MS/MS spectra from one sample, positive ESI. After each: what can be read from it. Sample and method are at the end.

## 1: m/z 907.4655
(73.0286 | 9)(C3H5O2+)  (79.0544 | 6)(C6H7+)  (81.0338 | 4)(C5H5O+)  (81.0700 | 7)(C6H9+)
(85.0286 | 14)(C4H5O2+)  (91.0390 | 9)(C3H7O3+)  (91.0542 | 4)(C7H7+)  (93.0698 | 6)(C7H9+)
(95.0855 | 5)(C7H11+)  (97.0285 | 13)(C5H5O2+)  (101.0235 | 5)(C4H5O3+)  (107.0856 | 4)(C8H11+)
(109.1013 | 3)(C8H13+)  (119.0858 | 2)(C9H11+)  (121.1013 | 3)(C9H13+)  (127.0387 | 4)(C6H7O3+)
(135.1170 | 3)(C10H15+)  (145.1012 | 3)(C11H13+)  (163.1118 | 2)(C11H15O+)  (243.0837 | 4)(C9H16NaO6+)
(347.0966 | 3)(C14H19O10+)  (405.1375 | 7)  (447.3488 | 3)(C28H47O4+)  (467.1886 | 7)(C21H32NaO10+)
(519.2925 | 6)(C27H44NaO8+)  (629.2402 | 10)(C27H42NaO15+)  (681.3447 | 12)(C33H54NaO13+)  (907.4658 | 100)(C45H72NaO17+ precursor)
Assignment: C45H72NaO17+; most likely C45H72O17 as [M+Na]+. No structure assigned. It comes off at 747 s.

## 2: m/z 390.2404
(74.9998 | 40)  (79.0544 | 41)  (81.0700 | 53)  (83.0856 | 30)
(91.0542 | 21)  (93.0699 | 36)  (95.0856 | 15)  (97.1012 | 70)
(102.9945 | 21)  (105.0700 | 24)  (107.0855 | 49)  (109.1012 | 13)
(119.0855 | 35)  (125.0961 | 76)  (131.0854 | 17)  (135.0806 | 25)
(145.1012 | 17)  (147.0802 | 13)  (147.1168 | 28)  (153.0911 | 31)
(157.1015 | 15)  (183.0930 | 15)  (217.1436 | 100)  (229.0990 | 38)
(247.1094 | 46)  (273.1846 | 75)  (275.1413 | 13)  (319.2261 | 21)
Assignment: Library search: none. Ranked ion formulas (unconfirmed): C19H37NO5P+ (score 0.17, explains 100%). Small ions: 157.1015 C12H13+, 147.1168 C11H15+, 145.1012 C11H13+, 135.0806 C9H11O+, 131.0854 C10H11+, 125.0961 C8H13O+, 119.0855 C9H11+, 109.1012 C8H13+, 107.0855 C8H11+, 105.0700 C8H9+, 97.1012 C7H13+, 95.0856 C7H11+, 93.0699 C7H9+, 91.0542 C7H7+, 83.0856 C6H11+, 81.0700 C6H9+, 79.0544 C6H7+. Often a marker: 91.0542 (benzyl or tropylium); isomers are possible. It comes off at 747 s.

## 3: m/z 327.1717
(79.0544 | 16)(C6H7+)  (81.0700 | 19)(C6H9+)  (83.0856 | 12)(C6H11+)  (91.0541 | 13)(C7H7+)
(93.0699 | 13)(C7H9+)  (95.0855 | 11)(C7H11+)  (97.1012 | 27)(C7H13+)  (105.0699 | 18)(C8H9+)
(107.0855 | 14)(C8H11+)  (109.1012 | 14)(C8H13+)  (117.0699 | 11)(C9H9+)  (119.0856 | 24)(C9H11+)
(121.1012 | 7)(C9H13+)  (123.0804 | 7)(C8H11O+)  (125.0961 | 23)(C8H13O+)  (131.0855 | 15)(C10H11+)
(143.0855 | 14)(C11H11+)  (145.1012 | 26)(C11H13+)  (147.0804 | 13)(C10H11O+)  (157.1012 | 7)(C12H13+)
(159.1168 | 6)(C12H15+)  (189.1120 | 19)  (227.1795 | 9)(C17H23+)  (255.1740 | 15)(C18H23O+)
(273.1846 | 100)(C18H25O2+)  (291.1949 | 15)(C18H27O3+)  (309.1597 | 7)  (327.1724 | 17)(C18H28ClO3+ precursor)
Assignment: Best ion formula, uncertain: C18H28ClO3+. It comes off at 748 s.

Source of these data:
Organism or sample type: Solanum lycopersicum
Instrument: Q Exactive
Study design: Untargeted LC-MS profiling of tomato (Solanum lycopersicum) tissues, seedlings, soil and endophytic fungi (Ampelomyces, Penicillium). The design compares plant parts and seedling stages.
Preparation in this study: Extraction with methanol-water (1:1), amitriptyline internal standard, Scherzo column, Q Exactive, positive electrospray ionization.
Time: 3 days post planting
Material: Seedling
Method: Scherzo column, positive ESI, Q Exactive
Extract: methanol-water (1:1)
Data set: Tomato Endophyte Positive Mode
Repository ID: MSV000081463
